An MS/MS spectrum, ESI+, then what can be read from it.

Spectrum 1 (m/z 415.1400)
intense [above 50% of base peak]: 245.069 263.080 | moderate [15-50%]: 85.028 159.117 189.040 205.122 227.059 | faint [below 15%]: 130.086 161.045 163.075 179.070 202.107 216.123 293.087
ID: Small ions: 159.117 C12H15+, 85.028 C4H5O2+. It comes off at 3.2 min.

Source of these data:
Organism: Homo sapiens
Mass spectrometer: Q Exactive
Study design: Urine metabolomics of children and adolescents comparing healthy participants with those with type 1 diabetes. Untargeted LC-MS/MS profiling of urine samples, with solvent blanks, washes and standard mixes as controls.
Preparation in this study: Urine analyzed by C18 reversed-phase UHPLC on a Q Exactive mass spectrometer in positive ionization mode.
This injection: method: C18 RP-UHPLC positive mode, Q Exactive; material: urine; clinical group: healthy
Data set: SEED Grants - - Urine
Accession: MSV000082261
